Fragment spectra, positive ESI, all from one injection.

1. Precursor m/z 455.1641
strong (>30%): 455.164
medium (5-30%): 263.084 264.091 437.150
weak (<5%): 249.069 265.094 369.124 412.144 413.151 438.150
Ion formula probably C27H23N2O5+. It comes off at 2.4 min.
Annotated peaks: 369.124 C23H17N2O3+ (loss of C4H6O2); 413.151 C25H21N2O4+ (loss of C2H2O); 437.150 C27H21N2O4+ (loss of H2O); 455.164 C27H23N2O5+ (precursor)

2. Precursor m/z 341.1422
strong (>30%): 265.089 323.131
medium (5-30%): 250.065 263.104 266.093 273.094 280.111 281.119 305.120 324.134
Ion C20H21O5+, likely [M+H]+ of C20H20O5; structure open. It comes off at 2.0 min.
Annotated peaks: 263.104 C18H15O2+ (loss of C2H6O3); 265.089 C17H13O3+ (loss of C3H8O2); 273.094 C19H13O2+ (loss of CH8O3); 281.119 C18H17O3+ (loss of C2H4O2); 305.120 C20H17O3+ (loss of 2 H2O); 323.131 C20H19O4+ (loss of H2O)
Candidates for C20H20O5 [M+H]+, with the chance of each: Hydranthomycin, COc1cccc2c1C(O)c1ccc3c(c1C2O)C(=O)CC(C)(O)C3: 0.27; Rubiginone L, COc1cccc2c1C(=O)c1ccc3c(c1C2O)C(O)CC(C)C3O: 0.04; COc1cccc2c1Cc1c(O)cc3c(c1C2=O)C(O)CC(C)(O)C3: 0.04; not listed: 0.65

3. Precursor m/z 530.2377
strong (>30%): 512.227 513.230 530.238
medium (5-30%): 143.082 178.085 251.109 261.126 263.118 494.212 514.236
Candidate ion formulas, none certain: C23H36N3O11+, score 0.36. Neutral losses: H2O to 512.227, 2 H2O to 494.212. It comes off at 1.8 min.

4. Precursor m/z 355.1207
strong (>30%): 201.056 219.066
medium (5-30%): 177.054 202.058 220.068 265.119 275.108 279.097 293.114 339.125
Ion C20H19O6+, likely [M+H]+ of C20H18O6; structure open. It comes off at 2.1 min.
Annotated peaks: 177.054 C10H9O3+; 201.056 C12H9O3+; 219.066 C12H11O4+; 265.119 C18H17O2+ (loss of C2H2O4); 275.108 C19H15O2+ (loss of CH4O4); 293.114 C19H17O3+ (loss of CH2O3)

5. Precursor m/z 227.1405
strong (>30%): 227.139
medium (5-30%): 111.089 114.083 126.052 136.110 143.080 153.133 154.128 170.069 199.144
Ion formula probably C11H19N2O3+. This scan alone may not settle the call. It comes off at 1.2 min.

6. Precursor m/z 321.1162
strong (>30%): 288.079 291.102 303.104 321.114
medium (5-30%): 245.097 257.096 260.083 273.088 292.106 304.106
Ion formula probably C20H17O4+. It comes off at 2.5 min.
Annotated peaks: 245.097 C18H13O+ (loss of C2H4O3); 257.096 C19H13O+ (loss of CH2O2 + H2O); 291.102 C19H15O3+ (loss of CH2O); 303.104 C20H15O3+ (loss of H2O); 321.114 C20H17O4+ (precursor)

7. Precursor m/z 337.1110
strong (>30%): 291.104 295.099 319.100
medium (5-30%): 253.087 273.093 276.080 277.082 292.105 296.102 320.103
[M+H]+ of C20H16O5, probably COc1cccc2c1C(=O)c1ccc3c(c1C2=O)C(=O)CC(C)(O)C3. Class: Angucyclines. It comes off at 2.5 min.
Annotated peaks: 253.087 C16H13O3+ (loss of C4H4O2); 273.093 C19H13O2+ (loss of CH2O2 + H2O); 291.104 C19H15O3+ (loss of CH2O2); 295.099 C18H15O4+ (loss of C2H2O); 319.100 C20H15O4+ (loss of H2O)
Candidates for C20H16O5 [M+H]+, with the chance of each: COc1cccc2c1C(=O)c1ccc3c(c1C2=O)C(=O)CC(C)(O)C3: 0.84; not listed: 0.16

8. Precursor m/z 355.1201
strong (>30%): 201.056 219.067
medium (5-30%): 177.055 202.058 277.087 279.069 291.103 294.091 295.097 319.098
Ion C20H19O6+, likely [M+H]+ of C20H18O6; structure open. It comes off at 2.2 min.
Annotated peaks: 177.055 C10H9O3+; 201.056 C12H9O3+; 219.067 C12H11O4+; 277.087 C18H13O3+ (loss of C2H6O3); 291.103 C19H15O3+ (loss of CH2O2 + H2O); 295.097 C18H15O4+ (loss of C2H4O2); 319.098 C20H15O4+ (loss of 2 H2O)

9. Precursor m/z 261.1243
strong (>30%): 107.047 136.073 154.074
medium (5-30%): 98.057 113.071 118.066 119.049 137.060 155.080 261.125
The ion is C14H17N2O3+. This scan alone may not settle the call. Some main peaks are unassigned, so the spectrum may be mixed. It comes off at 1.3 min.

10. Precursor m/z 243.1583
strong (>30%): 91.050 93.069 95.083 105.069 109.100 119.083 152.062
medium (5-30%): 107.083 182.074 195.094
Ion formula probably C13H23O4+. Some main peaks are unassigned, so the spectrum may be mixed. It comes off at 1.6 min.

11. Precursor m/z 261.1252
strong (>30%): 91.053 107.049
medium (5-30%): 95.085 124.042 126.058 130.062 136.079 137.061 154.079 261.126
[M+H]+ of C14H16N2O3; a weak lead is cyclo(tyrosyl-prolyl), O=C1NC(Cc2ccc(O)cc2)C(=O)N2CCCC12 or something close to it. It comes off at 1.1 min.
Annotated peaks: 91.053 C7H7+; 95.085 C7H11+; 107.049 C7H7O+; 137.061 C8H9O2+
Candidates for C14H16N2O3 [M+H]+, with the chance of each: cyclo(tyrosyl-prolyl), O=C1NC(Cc2ccc(O)cc2)C(=O)N2CCCC12: 0.33; not listed: 0.67

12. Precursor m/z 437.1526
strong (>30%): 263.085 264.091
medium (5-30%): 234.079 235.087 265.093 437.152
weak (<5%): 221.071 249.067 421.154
Candidate ion formulas, none certain: C19H25N4O6S+, score 0.11. It comes off at 2.9 min.

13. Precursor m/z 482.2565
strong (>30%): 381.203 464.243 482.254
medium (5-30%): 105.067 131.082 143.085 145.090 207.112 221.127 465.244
Ion formula probably C28H36NO6+. It comes off at 2.8 min.
Annotated peaks: 143.085 C11H11+; 381.203 C24H29O4+; 464.243 C28H34NO5+ (loss of H2O); 482.254 C28H36NO6+ (precursor)

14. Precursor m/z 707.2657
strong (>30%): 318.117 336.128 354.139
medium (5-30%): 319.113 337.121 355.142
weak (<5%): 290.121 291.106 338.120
Ion formula probably C40H39N2O10+. It comes off at 2.0 min.
Annotated peaks: 318.117 C13H20NO8+; 336.128 C13H22NO9+; 354.139 C13H24NO10+

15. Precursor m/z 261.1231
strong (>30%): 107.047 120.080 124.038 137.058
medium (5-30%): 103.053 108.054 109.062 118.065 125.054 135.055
Likely cyclo(tyrosyl-prolyl), O=C1NC(Cc2ccc(O)cc2)C(=O)N2CCCC12 or a close isomer (C14H16N2O3, [M+H]+). Class: Carboxylic acids and derivatives. This scan alone may not settle the call. It comes off at 1.5 min.
Annotated peaks: 103.053 C8H7+; 107.047 C7H7O+; 109.062 C2H9N2O3+; 118.065 C8H8N+; 120.080 C8H10N+; 124.038 C6H6NO2+; 135.055 C7H7N2O+; 137.058 C8H9O2+
Candidates for C14H16N2O3 [M+H]+, with the chance of each: cyclo(tyrosyl-prolyl), O=C1NC(Cc2ccc(O)cc2)C(=O)N2CCCC12: 0.78; not listed: 0.22

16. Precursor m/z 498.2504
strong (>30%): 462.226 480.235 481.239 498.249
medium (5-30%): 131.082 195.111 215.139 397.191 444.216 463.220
Neutral losses: H2O to 480.235, 2 H2O to 462.226, 3 H2O to 444.216. It comes off at 2.6 min.

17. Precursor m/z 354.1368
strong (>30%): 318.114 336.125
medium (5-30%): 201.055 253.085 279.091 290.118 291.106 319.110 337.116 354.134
Neutral losses: H2O to 336.125, 2 H2O to 318.114, CH2O2 + H2O to 290.118. It comes off at 2.0 min.

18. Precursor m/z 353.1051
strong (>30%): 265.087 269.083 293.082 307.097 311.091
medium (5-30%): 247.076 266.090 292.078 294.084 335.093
[M+H]+ of C20H16O6; a weak lead is COc1cccc2c1C(=O)c1c(O)cc3c(c1C2=O)C(=O)CC(C)(O)C3 or something close to it. It comes off at 1.9 min.
Annotated peaks: 247.076 C17H11O2+; 265.087 C17H13O3+ (loss of C3H4O3); 269.083 C16H13O4+ (loss of C4H4O2); 293.082 C18H13O4+ (loss of C2H4O2); 307.097 C19H15O4+ (loss of CH2O2); 311.091 C18H15O5+ (loss of C2H2O); 335.093 C20H15O5+ (loss of H2O)
Candidates for C20H16O6 [M+H]+, with the chance of each: COc1cccc2c1C(=O)c1c(O)cc3c(c1C2=O)C(=O)CC(C)(O)C3: 0.10; not listed: 0.90

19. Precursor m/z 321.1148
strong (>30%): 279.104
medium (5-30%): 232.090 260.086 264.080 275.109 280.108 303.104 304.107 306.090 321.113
Ion formula probably C20H17O4+. It comes off at 2.9 min.
Annotated peaks: 275.109 C19H15O2+ (loss of CH2O2); 279.104 C18H15O3+ (loss of C2H2O); 303.104 C20H15O3+ (loss of H2O); 321.113 C20H17O4+ (precursor)

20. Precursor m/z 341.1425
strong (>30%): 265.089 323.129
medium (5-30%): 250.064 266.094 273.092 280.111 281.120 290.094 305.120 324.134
Ion C20H21O5+, likely [M+H]+ of C20H20O5; structure open. It comes off at 2.0 min.
Annotated peaks: 265.089 C17H13O3+ (loss of C3H8O2); 273.092 C19H13O2+ (loss of CH8O3); 281.120 C18H17O3+ (loss of C2H4O2); 305.120 C20H17O3+ (loss of 2 H2O); 323.129 C20H19O4+ (loss of H2O)
Candidates for C20H20O5 [M+H]+, with the chance of each: Hydranthomycin, COc1cccc2c1C(O)c1ccc3c(c1C2O)C(=O)CC(C)(O)C3: 0.27; Rubiginone L, COc1cccc2c1C(=O)c1ccc3c(c1C2O)C(O)CC(C)C3O: 0.04; COc1cccc2c1Cc1c(O)cc3c(c1C2=O)C(O)CC(C)(O)C3: 0.04; not listed: 0.65

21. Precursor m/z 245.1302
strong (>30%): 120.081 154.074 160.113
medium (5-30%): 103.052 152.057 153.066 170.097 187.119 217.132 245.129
Likely cyclo(L-Phe-D-Pro), O=C1NC(Cc2ccccc2)C(=O)N2CCCC12 or a close isomer (C14H16N2O2, [M+H]+). It comes off at 1.9 min.
Annotated peaks: 103.052 C3H7N2O2+; 120.081 C8H10N+; 153.066 C7H9N2O2+ (loss of C7H8); 160.113 C11H14N+ (loss of C3H3NO2); 170.097 C12H12N+ (loss of C2H5NO2); 217.132 C13H17N2O+ (loss of CO); 245.129 C14H17N2O2+ (precursor)
Candidates for C14H16N2O2 [M+H]+, with the chance of each: cyclo(L-Phe-D-Pro), O=C1NC(Cc2ccccc2)C(=O)N2CCCC12: 0.80; 3-benzyl-1-prop-2-enylpiperazine-2,5-dione, C=CCN1CC(=O)NC(Cc2ccccc2)C1=O: 0.03; not listed: 0.17

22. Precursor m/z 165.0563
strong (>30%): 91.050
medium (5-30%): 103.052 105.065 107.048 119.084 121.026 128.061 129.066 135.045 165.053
The ion is C9H9O3+. This scan alone may not settle the call. Some main peaks are unassigned, so the spectrum may be mixed. It comes off at 2.4 min.

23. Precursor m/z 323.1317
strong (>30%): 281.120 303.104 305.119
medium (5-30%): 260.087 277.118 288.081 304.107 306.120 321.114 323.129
Ion formula probably C20H19O4+. It comes off at 2.4 min.
Annotated peaks: 281.120 C18H17O3+ (loss of C2H2O); 305.119 C20H17O3+ (loss of H2O); 323.129 C20H19O4+ (precursor)

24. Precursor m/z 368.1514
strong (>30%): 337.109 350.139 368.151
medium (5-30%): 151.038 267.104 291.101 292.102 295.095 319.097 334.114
Ion formula probably C21H22NO5+. It comes off at 2.2 min.
Annotated peaks: 151.038 C8H7O3+; 267.104 C17H15O3+; 291.101 C19H15O3+ (loss of C2H7NO2); 295.095 C18H15O4+ (loss of C3H7NO); 319.097 C20H15O4+ (loss of CH7NO); 337.109 C20H17O5+ (loss of CH5N); 350.139 C21H20NO4+ (loss of H2O); 368.151 C21H22NO5+ (precursor)

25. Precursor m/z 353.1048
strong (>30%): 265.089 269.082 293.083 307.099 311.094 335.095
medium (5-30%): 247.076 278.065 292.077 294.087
[M+H]+ of C20H16O6; a weak lead is COc1cccc2c1C(=O)c1c(O)cc3c(c1C2=O)C(=O)CC(C)(O)C3 or something close to it. It comes off at 1.8 min.
Annotated peaks: 247.076 C17H11O2+; 265.089 C17H13O3+ (loss of C3H4O3); 269.082 C16H13O4+ (loss of C4H4O2); 293.083 C18H13O4+ (loss of C2H4O2); 307.099 C19H15O4+ (loss of CH2O2); 311.094 C18H15O5+ (loss of C2H2O); 335.095 C20H15O5+ (loss of H2O)
Candidates for C20H16O6 [M+H]+, with the chance of each: COc1cccc2c1C(=O)c1c(O)cc3c(c1C2=O)C(=O)CC(C)(O)C3: 0.10; not listed: 0.90

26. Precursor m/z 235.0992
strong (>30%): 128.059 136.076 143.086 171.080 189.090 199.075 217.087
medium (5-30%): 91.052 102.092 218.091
Ion C13H15O4+, likely [M+H]+ of C13H14O4; structure open. This scan alone may not settle the call. It comes off at 1.8 min.
Annotated peaks: 143.086 C11H11+ (loss of C2H4O4); 171.080 C12H11O+ (loss of CH2O2 + H2O); 189.090 C12H13O2+ (loss of CH2O2); 199.075 C13H11O2+ (loss of 2 H2O); 217.087 C13H13O3+ (loss of H2O)

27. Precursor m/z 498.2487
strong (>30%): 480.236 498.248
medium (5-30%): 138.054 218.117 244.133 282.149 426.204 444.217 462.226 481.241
Candidate ion formulas, none certain: C28H36NO7+, score 0.65; C23H36N3O9+, score 0.14; C26H37NNaO7+, score 0.13. If right, neutral C28H35NO7, [M+H]+. Under C28H36NO7+: main product ions: 480.236 C28H34NO6+, 462.226 C28H32NO5+, 444.217 C28H30NO4+, 426.204 C28H28NO3+, 282.149 C18H20NO2+, 244.133 C15H18NO2+, 218.117 C13H16NO2+, 138.054 C7H8NO2+. Neutral losses: H2O to 480.236, 2 H2O to 462.226, 3 H2O to 444.217. It comes off at 2.6 min.

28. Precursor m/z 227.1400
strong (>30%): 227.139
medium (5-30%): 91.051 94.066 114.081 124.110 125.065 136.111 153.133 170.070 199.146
Ion formula probably C11H19N2O3+. This scan alone may not settle the call. It comes off at 1.3 min.
Annotated peaks: 91.051 C2H7N2O2+; 94.066 C6H8N+; 136.111 C9H14N+ (loss of C2H5NO3); 199.146 C10H19N2O2+ (loss of CO); 227.139 C11H19N2O3+ (precursor)

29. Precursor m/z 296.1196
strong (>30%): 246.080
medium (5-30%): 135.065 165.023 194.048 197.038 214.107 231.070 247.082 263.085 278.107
Ion formula probably C12H18N5O2S+. It comes off at 1.7 min.
Annotated peaks: 135.065 C6H7N4+; 165.023 C6H5N4S+; 194.048 C7H8N5S+; 197.038 C8H9N2O2S+ (loss of C4H9N3); 214.107 C11H12N5+ (loss of CH6O2S); 231.070 C11H11N4S+ (loss of CH7NO2); 246.080 C11H12N5S+ (loss of CH6O2); 278.107 C12H16N5OS+ (loss of H2O)

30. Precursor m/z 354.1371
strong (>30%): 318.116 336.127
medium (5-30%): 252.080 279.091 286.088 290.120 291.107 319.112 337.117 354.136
Candidate ion formulas, none certain: C19H21N3O2P+, score 0.78; C17H24NO5S+, score 0.20. If right, neutral C19H20N3O2P, [M+H]+. Neutral losses: H2O to 336.127, 2 H2O to 318.116. It comes off at 1.9 min.

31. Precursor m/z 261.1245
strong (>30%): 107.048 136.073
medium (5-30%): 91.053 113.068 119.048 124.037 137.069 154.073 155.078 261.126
Likely cyclo(tyrosyl-prolyl), O=C1NC(Cc2ccc(O)cc2)C(=O)N2CCCC12 or a close isomer (C14H16N2O3, [M+H]+). It comes off at 1.3 min.
Annotated peaks: 91.053 C7H7+; 107.048 C7H7O+; 119.048 C8H7O+; 137.069 C7H9N2O+; 261.126 C14H17N2O3+ (precursor)
Candidates for C14H16N2O3 [M+H]+, with the chance of each: cyclo(tyrosyl-prolyl), O=C1NC(Cc2ccc(O)cc2)C(=O)N2CCCC12: 0.87; not listed: 0.13

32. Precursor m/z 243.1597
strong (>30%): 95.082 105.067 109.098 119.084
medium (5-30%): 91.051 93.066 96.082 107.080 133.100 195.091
Ion formula probably C13H23O4+. Some main peaks are unassigned, so the spectrum may be mixed. It comes off at 1.7 min.

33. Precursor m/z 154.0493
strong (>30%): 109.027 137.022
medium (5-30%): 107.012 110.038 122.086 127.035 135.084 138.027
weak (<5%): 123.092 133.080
Ion formula probably C7H8NO3+. It comes off at 0.9 min.
Annotated peaks: 109.027 C6H5O2+ (loss of CH3NO); 137.022 C7H5O3+ (loss of NH3)

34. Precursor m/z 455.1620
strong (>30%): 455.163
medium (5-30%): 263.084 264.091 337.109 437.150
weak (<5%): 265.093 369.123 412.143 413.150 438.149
Ion formula probably C27H23N2O5+. It comes off at 2.2 min.
Annotated peaks: 337.109 C20H17O5+; 369.123 C23H17N2O3+ (loss of C4H6O2); 413.150 C25H21N2O4+ (loss of C2H2O); 437.150 C27H21N2O4+ (loss of H2O); 455.163 C27H23N2O5+ (precursor)

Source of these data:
Organism or sample type: Streptomyces sp. QL37
Acquired on: microTOF LC
Preparation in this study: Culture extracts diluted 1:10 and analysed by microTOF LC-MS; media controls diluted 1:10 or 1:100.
Genotype: empty vector pSET152
Medium: R5 medium
Dataset: Streptomyces species QL37 standards
Repository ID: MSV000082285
